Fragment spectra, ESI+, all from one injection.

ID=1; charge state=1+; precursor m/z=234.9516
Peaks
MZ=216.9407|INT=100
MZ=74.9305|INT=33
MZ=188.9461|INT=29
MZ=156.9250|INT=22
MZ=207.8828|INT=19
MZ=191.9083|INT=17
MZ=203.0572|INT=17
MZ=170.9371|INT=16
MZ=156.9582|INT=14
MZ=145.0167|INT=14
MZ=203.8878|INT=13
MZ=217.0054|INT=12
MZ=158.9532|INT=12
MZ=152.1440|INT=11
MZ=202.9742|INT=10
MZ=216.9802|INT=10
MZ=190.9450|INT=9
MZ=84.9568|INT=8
Reads as inorganic or metal-containing ion. Estimated probability 0.65. Retention time: 8.6 min.

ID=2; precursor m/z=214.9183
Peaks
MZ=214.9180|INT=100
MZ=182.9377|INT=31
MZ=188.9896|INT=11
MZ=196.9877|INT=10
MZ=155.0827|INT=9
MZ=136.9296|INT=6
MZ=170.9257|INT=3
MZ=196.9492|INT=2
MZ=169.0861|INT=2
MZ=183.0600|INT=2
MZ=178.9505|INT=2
Reads as inorganic or metal-containing ion. This scan alone may not settle the call. Estimated probability 0.78. Retention time: 8.4 min.

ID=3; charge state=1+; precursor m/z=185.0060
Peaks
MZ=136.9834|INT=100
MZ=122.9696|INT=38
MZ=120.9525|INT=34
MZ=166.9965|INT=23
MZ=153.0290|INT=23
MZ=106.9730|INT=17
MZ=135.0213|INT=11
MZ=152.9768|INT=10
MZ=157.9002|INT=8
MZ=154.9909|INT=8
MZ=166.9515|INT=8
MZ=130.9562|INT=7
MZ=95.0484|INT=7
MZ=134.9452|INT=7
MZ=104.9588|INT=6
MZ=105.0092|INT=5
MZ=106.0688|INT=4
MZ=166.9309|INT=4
Reads as inorganic or metal-containing ion. Estimated probability 0.80. Retention time: 8.5 min.

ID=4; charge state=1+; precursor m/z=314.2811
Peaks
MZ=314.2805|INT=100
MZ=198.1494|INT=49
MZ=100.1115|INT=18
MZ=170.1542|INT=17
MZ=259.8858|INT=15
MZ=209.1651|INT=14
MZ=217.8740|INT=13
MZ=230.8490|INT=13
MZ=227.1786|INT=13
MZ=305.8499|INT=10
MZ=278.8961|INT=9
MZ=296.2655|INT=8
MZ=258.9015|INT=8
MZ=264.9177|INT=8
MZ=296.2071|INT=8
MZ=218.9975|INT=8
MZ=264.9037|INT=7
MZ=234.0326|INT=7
Ion formula C17H36N3O2+; adduct and structure open. This scan alone may not settle the call. Retention time: 9.0 min.

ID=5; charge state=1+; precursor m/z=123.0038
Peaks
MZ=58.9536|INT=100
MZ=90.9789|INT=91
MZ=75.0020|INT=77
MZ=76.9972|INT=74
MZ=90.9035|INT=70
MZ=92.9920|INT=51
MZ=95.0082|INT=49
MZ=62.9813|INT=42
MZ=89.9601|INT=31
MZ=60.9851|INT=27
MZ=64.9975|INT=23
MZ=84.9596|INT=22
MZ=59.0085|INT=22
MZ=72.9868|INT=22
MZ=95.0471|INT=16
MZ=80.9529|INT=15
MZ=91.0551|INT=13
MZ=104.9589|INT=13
Reads as inorganic or metal-containing ion. This scan alone may not settle the call. Estimated probability 0.78. Retention time: 8.7 min.

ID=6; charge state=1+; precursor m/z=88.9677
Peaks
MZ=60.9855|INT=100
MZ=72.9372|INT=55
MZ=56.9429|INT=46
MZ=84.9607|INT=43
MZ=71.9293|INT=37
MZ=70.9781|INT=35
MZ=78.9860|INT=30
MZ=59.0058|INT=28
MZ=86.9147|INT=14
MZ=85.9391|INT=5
Reads as inorganic or metal-containing ion. Estimated probability 0.80. Retention time: 8.9 min.

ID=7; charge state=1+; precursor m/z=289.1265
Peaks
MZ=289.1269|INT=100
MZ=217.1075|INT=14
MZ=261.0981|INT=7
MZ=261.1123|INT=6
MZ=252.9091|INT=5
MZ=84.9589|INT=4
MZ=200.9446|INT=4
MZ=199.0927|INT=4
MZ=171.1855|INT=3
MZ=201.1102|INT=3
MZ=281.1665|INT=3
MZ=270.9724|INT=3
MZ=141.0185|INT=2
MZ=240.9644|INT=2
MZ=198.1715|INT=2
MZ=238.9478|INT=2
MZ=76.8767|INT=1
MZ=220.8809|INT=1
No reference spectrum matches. No formula scored well. Retention time: 8.4 min.

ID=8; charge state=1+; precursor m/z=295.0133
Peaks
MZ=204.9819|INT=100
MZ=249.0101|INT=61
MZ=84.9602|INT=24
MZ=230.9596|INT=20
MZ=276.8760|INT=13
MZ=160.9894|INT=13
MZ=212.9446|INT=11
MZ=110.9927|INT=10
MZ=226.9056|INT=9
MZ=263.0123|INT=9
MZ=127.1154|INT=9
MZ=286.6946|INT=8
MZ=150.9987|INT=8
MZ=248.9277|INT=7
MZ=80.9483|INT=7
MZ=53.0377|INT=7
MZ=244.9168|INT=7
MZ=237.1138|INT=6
Reads as inorganic or metal-containing ion. Estimated probability 0.80. Retention time: 8.7 min.

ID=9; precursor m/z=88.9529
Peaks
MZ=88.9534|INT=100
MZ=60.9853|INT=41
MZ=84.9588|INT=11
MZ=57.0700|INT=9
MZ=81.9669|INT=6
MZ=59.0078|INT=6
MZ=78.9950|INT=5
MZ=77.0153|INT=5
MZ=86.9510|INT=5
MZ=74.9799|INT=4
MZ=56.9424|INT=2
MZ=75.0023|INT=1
Reads as inorganic or metal-containing ion. Estimated probability 0.80. Retention time: 8.5 min.

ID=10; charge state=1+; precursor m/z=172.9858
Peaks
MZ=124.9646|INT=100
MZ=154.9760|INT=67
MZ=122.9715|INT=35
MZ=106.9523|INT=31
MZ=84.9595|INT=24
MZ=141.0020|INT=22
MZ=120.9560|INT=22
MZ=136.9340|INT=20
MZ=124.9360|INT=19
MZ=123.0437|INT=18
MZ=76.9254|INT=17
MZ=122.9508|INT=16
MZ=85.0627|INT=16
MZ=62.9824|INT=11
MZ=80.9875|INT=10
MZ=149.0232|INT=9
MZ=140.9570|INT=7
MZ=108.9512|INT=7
Reads as inorganic or metal-containing ion. Estimated probability 0.80. Retention time: 8.7 min.

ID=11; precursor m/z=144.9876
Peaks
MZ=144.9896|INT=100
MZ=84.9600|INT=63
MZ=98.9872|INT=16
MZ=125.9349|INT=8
Reads as inorganic or metal-containing ion. Estimated probability 0.80. Retention time: 8.5 min.

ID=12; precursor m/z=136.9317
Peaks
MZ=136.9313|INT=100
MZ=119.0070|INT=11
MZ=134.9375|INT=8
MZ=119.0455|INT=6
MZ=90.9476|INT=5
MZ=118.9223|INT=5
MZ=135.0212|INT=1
Reads as inorganic or metal-containing ion. This scan alone may not settle the call. Estimated probability 0.78. Retention time: 8.8 min.

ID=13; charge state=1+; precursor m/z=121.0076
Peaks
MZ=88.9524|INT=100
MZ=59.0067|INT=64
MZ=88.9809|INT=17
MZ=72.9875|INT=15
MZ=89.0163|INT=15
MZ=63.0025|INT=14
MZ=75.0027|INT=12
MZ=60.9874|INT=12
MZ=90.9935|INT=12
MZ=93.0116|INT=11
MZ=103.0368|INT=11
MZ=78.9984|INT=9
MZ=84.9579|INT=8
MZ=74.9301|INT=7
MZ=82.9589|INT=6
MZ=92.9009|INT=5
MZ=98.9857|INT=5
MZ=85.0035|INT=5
Reads as inorganic or metal-containing ion. This scan alone may not settle the call. Estimated probability 0.78. Retention time: 8.7 min.

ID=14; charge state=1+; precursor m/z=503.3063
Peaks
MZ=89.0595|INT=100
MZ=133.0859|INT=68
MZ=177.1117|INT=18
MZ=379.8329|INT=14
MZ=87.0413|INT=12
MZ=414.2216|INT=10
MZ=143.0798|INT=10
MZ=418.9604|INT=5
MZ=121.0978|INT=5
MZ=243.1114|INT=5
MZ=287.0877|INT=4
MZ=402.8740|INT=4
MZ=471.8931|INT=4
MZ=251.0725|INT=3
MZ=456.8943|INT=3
[M+H]+ of C22H46O12, probably undecaethylene glycol, OCCOCCOCCOCCOCCOCCOCCOCCOCCOCCOCCO. This scan alone may not settle the call. Estimated probability 0.87. Retention time: 8.8 min.
Peak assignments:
m/z 89.0595 C4H9O2+ (*CCOCCO)
m/z 133.0859 C6H13O3+ (*CCOCCOCCO)
m/z 177.1117 C8H17O4+ (*CCOCCOCCOCCO)
Ranked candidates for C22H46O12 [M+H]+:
undecaethylene glycol, OCCOCCOCCOCCOCCOCCOCCOCCOCCOCCOCCO, p=0.87
not listed, p=0.13

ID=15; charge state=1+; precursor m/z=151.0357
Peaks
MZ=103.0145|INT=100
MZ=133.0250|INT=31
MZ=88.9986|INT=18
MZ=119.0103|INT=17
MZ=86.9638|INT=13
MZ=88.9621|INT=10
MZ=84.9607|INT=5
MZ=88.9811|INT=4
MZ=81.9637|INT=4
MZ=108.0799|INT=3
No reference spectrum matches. No formula scored well. Neutral losses: H2O to 133.0250, CH4O to 119.0103. Retention time: 8.9 min.

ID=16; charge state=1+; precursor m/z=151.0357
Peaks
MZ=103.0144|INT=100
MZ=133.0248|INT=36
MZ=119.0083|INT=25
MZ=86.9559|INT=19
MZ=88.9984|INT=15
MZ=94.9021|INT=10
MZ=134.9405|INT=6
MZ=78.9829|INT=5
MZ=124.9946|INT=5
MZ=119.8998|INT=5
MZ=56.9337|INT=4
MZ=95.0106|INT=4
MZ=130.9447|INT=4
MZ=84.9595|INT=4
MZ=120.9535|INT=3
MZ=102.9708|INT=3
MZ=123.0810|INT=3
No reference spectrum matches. No formula scored well. Neutral losses: H2O to 133.0248, CH4O to 119.0083. Retention time: 8.4 min.

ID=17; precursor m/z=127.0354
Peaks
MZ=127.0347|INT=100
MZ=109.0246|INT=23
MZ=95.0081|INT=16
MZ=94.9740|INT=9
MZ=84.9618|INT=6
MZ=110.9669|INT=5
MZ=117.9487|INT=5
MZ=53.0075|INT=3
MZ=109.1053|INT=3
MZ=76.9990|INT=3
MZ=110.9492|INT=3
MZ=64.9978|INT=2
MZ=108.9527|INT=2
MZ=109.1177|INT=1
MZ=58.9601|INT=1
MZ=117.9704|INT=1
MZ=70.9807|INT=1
Likely magnesium adduct ion: MgC3H7N2O2+. This scan alone may not settle the call. Estimated probability 0.69. Retention time: 8.9 min.

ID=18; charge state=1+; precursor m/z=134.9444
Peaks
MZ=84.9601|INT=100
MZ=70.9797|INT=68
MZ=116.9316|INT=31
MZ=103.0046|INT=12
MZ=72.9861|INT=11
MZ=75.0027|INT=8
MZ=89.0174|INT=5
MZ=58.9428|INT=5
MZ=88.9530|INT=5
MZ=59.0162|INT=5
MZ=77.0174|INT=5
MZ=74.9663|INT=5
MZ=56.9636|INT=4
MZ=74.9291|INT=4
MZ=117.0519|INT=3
Reads as inorganic or metal-containing ion. Estimated probability 0.80. Retention time: 8.6 min.

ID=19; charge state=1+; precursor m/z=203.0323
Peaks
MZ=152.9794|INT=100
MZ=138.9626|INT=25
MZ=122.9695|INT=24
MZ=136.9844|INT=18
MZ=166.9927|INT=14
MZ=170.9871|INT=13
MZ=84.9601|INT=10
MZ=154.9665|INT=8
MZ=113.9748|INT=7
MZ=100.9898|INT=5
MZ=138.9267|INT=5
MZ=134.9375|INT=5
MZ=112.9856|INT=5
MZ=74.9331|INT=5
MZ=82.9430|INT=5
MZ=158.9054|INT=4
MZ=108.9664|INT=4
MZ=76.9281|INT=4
Reads as inorganic or metal-containing ion. Estimated probability 0.80. Retention time: 8.8 min.

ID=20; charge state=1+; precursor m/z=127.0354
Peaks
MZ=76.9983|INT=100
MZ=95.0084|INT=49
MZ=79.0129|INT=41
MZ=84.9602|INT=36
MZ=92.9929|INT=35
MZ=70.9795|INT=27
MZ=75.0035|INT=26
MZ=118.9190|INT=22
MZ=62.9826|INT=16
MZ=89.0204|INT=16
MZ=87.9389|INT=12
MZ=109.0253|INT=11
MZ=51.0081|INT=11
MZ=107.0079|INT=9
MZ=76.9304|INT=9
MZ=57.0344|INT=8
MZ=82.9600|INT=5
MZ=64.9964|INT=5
Likely magnesium adduct ion: MgC3H7N2O2+. Estimated probability 0.71. Retention time: 8.4 min.

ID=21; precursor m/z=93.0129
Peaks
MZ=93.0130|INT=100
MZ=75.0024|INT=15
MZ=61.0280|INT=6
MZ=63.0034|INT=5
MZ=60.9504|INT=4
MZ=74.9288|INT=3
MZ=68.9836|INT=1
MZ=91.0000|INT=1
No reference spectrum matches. No formula scored well. Neutral losses: H2O to 75.0024. Retention time: 8.6 min.

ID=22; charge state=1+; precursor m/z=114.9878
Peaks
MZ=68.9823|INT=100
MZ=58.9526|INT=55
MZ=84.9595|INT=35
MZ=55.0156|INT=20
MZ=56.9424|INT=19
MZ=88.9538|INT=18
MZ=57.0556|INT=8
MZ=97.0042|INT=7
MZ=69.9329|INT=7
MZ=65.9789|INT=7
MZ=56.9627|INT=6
Reads as inorganic or metal-containing ion. Estimated probability 0.80. Retention time: 8.5 min.

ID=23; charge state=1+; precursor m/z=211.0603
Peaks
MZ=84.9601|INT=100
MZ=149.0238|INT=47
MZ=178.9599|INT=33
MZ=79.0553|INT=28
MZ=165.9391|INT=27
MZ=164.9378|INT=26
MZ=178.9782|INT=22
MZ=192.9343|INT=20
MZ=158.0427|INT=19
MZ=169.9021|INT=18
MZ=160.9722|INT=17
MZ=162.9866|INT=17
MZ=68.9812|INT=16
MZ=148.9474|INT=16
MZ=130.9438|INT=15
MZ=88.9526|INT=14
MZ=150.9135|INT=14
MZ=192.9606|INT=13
Best ion formula, uncertain: C10H11O5+. This scan alone may not settle the call. Much of the strong signal is not assigned to this ion. Retention time: 8.8 min.

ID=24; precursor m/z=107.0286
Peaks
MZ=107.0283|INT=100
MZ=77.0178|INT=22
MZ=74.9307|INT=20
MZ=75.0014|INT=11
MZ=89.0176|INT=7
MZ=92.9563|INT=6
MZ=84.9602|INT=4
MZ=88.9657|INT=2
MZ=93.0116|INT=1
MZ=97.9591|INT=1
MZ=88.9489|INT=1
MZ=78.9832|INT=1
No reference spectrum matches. No formula scored well. Neutral losses: H2O to 89.0176, CH2O to 77.0178, CH4O to 75.0014. Retention time: 8.7 min.

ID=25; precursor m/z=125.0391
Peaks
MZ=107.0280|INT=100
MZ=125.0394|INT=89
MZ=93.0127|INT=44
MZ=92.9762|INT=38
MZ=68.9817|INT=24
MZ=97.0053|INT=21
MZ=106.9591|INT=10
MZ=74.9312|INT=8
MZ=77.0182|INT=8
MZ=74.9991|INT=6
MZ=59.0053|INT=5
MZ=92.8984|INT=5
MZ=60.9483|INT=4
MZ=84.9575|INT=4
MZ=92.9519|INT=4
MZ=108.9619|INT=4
Likely aluminium adduct ion: AlC2H10O4+. Estimated probability 0.79. Retention time: 8.5 min.

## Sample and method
Source: Mus musculus
MS platform: 6545 Q-TOF LC/MS
Latitude and longitude as deposited: 40.00 N, 83.02 W
Treatment: no ARDS, untreated
Extract: chloroform-methanol-water (1:3:1)
Health: healthy
Material: bronchoalveolar lavage fluid
Title: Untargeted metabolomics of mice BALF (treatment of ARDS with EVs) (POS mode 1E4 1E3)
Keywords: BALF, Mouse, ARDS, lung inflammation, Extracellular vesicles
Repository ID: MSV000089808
